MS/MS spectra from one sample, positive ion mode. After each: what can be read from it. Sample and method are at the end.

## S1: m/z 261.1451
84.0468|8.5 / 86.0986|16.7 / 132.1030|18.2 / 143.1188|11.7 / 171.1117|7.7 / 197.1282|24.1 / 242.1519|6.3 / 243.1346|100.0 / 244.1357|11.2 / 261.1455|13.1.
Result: Ion C11H21N2O5+, likely [M+H]+ of C11H20N2O5; structure open. This scan alone may not settle the call. Confidence 0.93. Elutes at 103 s.
Peak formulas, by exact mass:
  261.1455 C11H21N2O5+ (precursor)
  243.1346 C11H19N2O4+
  197.1282 C10H17N2O2+
  143.1188 C7H15N2O+
  132.1030 C6H14NO2+
Structure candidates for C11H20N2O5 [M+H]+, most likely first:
  0.24 gamma-Glutamylleucine, CC(C)CC(NC(=O)CCC(N)C(=O)O)C(=O)O
  0.13 Glu-Leu, CC(C)CC(NC(=O)C(N)CCC(=O)O)C(=O)O
  0.03 glutamylisoleucine, CCC(C)C(NC(=O)C(N)CCC(=O)O)C(=O)O
  0.03 2-[[(4S)-4-amino-4-carboxybutanoyl]amino]hexanoic acid, CCCCC(NC(=O)CCC(N)C(=O)O)C(=O)O
  0.57 none of these

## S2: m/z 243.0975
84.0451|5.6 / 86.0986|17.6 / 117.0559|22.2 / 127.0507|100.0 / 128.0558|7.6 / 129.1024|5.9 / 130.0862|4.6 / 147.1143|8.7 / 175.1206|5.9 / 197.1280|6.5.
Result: Ion C10H15N2O5+, likely [M+H]+ of C10H14N2O5; structure open. This scan alone may not settle the call. Confidence 0.75. Elutes at 105 s.
Peak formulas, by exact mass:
  130.0862 C6H12NO2+
  129.1024 C6H13N2O+
  127.0507 C5H7N2O2+
  117.0559 C5H9O3+
  84.0451 C4H6NO+
Structure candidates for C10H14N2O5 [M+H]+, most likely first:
  0.11 Thymidine, Cc1cn(C2CC(O)C(CO)O2)c(=O)[nH]c1=O
  0.03 5-Methyl-3-deoxyuridine, Cc1cn(C2OC(CO)CC2O)c(=O)[nH]c1=O
  0.03 Cc1cn(C2OCC(O)C2CO)c(=O)nc1O
  0.83 none of these

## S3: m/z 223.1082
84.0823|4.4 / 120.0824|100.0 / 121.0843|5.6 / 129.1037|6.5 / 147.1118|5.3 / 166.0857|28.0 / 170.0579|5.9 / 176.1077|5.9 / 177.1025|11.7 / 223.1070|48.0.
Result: Composition C11H15N2O3+; not identified further. This scan alone may not settle the call. Some main peaks are unassigned, so the spectrum may be mixed. Elutes at 107 s.

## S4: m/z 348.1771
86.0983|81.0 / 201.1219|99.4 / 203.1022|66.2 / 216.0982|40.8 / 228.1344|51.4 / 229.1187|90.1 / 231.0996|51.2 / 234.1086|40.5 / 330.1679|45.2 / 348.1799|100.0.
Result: Neutral losses: H2O to 330.1679. Elutes at 103 s.

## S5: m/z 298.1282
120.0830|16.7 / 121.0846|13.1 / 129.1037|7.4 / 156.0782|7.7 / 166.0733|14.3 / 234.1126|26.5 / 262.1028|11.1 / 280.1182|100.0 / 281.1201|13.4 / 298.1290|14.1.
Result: Composition C14H20NO6+; not identified further. This scan alone may not settle the call. Confidence 0.94. Elutes at 105 s.
Peak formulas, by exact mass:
  298.1290 C14H20NO6+ (precursor)
  280.1182 C14H18NO5+
  234.1126 C13H16NO3+

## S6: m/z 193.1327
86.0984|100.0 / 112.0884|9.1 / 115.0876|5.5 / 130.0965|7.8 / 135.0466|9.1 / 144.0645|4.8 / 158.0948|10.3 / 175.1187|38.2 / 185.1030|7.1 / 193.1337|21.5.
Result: Tentative composition C11H17N2O+. This scan alone may not settle the call. Some main peaks are unassigned, so the spectrum may be mixed. Elutes at 107 s.

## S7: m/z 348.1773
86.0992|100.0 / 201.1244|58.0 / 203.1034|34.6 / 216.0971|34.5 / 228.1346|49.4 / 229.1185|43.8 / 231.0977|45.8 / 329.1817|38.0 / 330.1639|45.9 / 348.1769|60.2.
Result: Composition C14H26N3O7+; not identified further. This scan alone may not settle the call. Elutes at 105 s.

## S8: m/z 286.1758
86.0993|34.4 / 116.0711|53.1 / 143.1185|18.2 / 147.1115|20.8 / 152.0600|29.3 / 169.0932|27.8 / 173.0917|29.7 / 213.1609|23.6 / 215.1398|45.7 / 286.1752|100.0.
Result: Low-mass fragments fit 143.1185 C7H15N2O+, 116.0711 C5H10NO2+. Elutes at 110 s.

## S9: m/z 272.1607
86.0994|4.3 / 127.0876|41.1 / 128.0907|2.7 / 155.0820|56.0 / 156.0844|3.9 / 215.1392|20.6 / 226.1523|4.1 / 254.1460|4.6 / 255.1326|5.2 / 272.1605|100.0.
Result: Tentatively Gly-Pro-Val, CC(C)C(NC(=O)C1CCCN1C(=O)CN)C(=O)O or a related isomer (C12H21N3O4, [M+H]+). Confidence 0.61. Elutes at 101 s.
Peak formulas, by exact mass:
  272.1605 C12H22N3O4+ (precursor)
  215.1392 C10H19N2O3+
  155.0820 C7H11N2O2+
  127.0876 C6H11N2O+
Structure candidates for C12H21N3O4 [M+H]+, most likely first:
  0.61 Gly-Pro-Val, CC(C)C(NC(=O)C1CCCN1C(=O)CN)C(=O)O
  0.39 none of these

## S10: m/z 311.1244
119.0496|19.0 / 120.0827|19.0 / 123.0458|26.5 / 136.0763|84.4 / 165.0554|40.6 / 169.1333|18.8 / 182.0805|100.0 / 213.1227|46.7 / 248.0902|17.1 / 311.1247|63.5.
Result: Tentative composition C14H19N2O6+. This scan alone may not settle the call. Elutes at 106 s.

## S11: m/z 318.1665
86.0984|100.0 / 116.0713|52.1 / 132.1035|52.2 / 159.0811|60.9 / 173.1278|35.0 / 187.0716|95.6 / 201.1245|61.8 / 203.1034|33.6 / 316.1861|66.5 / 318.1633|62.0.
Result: Low-mass fragments fit 116.0713 C5H10NO2+. Elutes at 114 s.

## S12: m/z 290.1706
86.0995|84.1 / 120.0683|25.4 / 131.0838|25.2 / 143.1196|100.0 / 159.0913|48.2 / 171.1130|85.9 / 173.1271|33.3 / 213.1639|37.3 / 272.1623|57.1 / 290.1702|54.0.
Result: Unassigned. Elutes at 106 s.

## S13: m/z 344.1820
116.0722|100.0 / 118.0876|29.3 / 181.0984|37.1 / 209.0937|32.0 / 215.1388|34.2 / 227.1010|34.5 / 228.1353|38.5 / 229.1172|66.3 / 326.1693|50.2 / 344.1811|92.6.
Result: Composition C15H26N3O6+; not identified further. This scan alone may not settle the call. Elutes at 109 s.

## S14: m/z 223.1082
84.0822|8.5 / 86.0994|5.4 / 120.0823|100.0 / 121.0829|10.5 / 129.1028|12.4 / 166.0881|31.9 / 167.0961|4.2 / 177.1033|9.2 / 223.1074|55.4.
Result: Composition C11H15N2O3+; not identified further. This scan alone may not settle the call. Elutes at 106 s.

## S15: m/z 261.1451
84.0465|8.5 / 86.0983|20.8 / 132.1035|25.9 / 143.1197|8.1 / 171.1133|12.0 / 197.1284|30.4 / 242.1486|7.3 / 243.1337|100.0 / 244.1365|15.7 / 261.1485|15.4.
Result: Ion C11H21N2O5+, likely [M+H]+ of C11H20N2O5; structure open. Class: Carboxylic acids and derivatives. This scan alone may not settle the call. Confidence 0.93. Elutes at 102 s.
Peak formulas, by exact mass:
  261.1485 C11H21N2O5+ (precursor)
  243.1337 C11H19N2O4+
  197.1284 C10H17N2O2+
  171.1133 C8H15N2O2+
Structure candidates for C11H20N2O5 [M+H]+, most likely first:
  0.24 gamma-Glutamylleucine, CC(C)CC(NC(=O)CCC(N)C(=O)O)C(=O)O
  0.13 Glu-Leu, CC(C)CC(NC(=O)C(N)CCC(=O)O)C(=O)O
  0.03 glutamylisoleucine, CCC(C)C(NC(=O)C(N)CCC(=O)O)C(=O)O
  0.03 2-[[(4S)-4-amino-4-carboxybutanoyl]amino]hexanoic acid, CCCCC(NC(=O)CCC(N)C(=O)O)C(=O)O
  0.57 none of these

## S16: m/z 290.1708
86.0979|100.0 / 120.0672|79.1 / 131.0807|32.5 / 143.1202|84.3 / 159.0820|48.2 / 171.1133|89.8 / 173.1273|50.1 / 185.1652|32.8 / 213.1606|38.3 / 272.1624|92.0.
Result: Unknown. Elutes at 107 s.

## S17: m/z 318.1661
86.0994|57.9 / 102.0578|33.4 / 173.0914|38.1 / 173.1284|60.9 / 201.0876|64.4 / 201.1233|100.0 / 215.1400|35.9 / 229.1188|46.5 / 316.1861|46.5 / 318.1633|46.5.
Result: Composition C13H24N3O6+; not identified further. This scan alone may not settle the call. Elutes at 100 s.

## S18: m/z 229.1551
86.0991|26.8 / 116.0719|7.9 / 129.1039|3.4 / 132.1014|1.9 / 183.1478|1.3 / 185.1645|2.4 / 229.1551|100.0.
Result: Composition C11H21N2O3+; not identified further. This scan alone may not settle the call. Elutes at 114 s.

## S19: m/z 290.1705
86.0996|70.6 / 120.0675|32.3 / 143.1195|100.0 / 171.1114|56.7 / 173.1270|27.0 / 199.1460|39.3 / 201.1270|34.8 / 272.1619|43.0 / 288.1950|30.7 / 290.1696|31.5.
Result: Composition C12H24N3O5+; not identified further. This scan alone may not settle the call. Elutes at 103 s.

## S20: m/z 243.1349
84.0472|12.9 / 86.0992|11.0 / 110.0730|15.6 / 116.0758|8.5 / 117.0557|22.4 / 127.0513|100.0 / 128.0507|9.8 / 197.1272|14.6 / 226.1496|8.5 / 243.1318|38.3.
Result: Ion C11H19N2O4+, likely [M+H]+ of C11H18N2O4; structure open. This scan alone may not settle the call. Confidence 0.72. Elutes at 99 s.
Peak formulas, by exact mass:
  128.0507 C9H6N+
  127.0513 C5H7N2O2+
  117.0557 C5H9O3+

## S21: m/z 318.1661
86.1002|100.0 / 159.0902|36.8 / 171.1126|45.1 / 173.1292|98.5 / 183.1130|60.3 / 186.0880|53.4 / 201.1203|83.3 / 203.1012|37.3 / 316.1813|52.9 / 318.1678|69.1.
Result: Composition C13H24N3O6+; not identified further. This scan alone may not settle the call. Elutes at 97 s.

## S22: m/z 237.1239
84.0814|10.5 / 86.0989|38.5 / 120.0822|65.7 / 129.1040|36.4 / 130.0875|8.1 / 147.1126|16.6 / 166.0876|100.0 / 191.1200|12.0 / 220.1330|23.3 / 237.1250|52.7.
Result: Composition C12H17N2O3+; not identified further. This scan alone may not settle the call. Elutes at 113 s.

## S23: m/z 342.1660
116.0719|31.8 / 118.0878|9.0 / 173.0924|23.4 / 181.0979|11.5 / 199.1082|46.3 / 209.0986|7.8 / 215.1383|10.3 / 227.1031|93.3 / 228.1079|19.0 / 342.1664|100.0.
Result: Ion C15H24N3O6+, likely [M+H]+ of C15H23N3O6; structure open. Confidence 0.75. Elutes at 103 s.
Peak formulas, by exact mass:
  342.1664 C15H24N3O6+ (precursor)
  227.1031 C10H15N2O4+
  199.1082 C9H15N2O3+
  181.0979 C9H13N2O2+
  173.0924 C7H13N2O3+
  116.0719 C5H10NO2+
Structure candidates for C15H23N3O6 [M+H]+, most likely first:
  0.21 Pro-Glu-Pro, O=C(O)CCC(NC(=O)C1CCCN1)C(=O)N1CCCC1C(=O)O
  0.03 CC(O)C(NC(=O)C1CCCN1C=O)C(=O)N1CCCC1C(=O)O (in silico)
  0.76 none of these

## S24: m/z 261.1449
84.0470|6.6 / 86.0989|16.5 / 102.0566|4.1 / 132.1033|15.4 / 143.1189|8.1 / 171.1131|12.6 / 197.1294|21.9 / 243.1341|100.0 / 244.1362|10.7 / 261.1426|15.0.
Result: Tentatively Glu-Leu, CC(C)CC(NC(=O)C(N)CCC(=O)O)C(=O)O or a related isomer (C11H20N2O5, [M+H]+). Confidence 0.50. Elutes at 104 s.
Peak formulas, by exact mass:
  261.1426 C11H21N2O5+ (precursor)
  243.1341 C11H19N2O4+
  197.1294 C10H17N2O2+
  171.1131 C8H15N2O2+
  143.1189 C7H15N2O+
Structure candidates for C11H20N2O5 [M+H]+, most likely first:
  0.18 Glu-Leu, CC(C)CC(NC(=O)C(N)CCC(=O)O)C(=O)O
  0.14 glutamylisoleucine, CCC(C)C(NC(=O)C(N)CCC(=O)O)C(=O)O
  0.05 gamma-Glutamylleucine, CC(C)CC(NC(=O)CCC(N)C(=O)O)C(=O)O
  0.63 none of these

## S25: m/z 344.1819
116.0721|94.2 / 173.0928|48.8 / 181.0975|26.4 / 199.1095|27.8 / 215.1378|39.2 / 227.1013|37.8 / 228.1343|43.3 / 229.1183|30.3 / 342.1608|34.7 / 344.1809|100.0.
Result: Composition C15H26N3O6+; not identified further. This scan alone may not settle the call. Elutes at 107 s.

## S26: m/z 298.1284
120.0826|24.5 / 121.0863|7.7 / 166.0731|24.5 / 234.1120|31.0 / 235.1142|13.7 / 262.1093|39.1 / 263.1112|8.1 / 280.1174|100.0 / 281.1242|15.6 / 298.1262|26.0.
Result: Composition C14H20NO6+; not identified further. This scan alone may not settle the call. Elutes at 104 s.

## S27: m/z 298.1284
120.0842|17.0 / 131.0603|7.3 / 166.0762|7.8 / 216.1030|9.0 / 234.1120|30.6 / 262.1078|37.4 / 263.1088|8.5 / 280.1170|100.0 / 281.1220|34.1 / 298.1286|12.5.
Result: Composition C14H20NO6+; not identified further. This scan alone may not settle the call. Elutes at 102 s.

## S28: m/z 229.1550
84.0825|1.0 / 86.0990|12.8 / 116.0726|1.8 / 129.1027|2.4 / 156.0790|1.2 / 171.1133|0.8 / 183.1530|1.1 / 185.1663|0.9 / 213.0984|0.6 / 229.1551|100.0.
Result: Composition C11H21N2O3+; not identified further. This scan alone may not settle the call. Elutes at 113 s.

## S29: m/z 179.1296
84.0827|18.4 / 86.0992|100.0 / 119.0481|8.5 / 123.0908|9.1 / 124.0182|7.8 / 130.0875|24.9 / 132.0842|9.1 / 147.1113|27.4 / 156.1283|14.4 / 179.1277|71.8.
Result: No confident match or formula. Elutes at 105 s.

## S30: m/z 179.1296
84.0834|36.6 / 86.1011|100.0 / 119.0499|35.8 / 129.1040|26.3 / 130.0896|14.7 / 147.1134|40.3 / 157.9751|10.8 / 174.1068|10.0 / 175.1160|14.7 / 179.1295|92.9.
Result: Not annotated. Elutes at 101 s.

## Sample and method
Organism: Mus musculus
Mass spectrometer: maXis
Preparation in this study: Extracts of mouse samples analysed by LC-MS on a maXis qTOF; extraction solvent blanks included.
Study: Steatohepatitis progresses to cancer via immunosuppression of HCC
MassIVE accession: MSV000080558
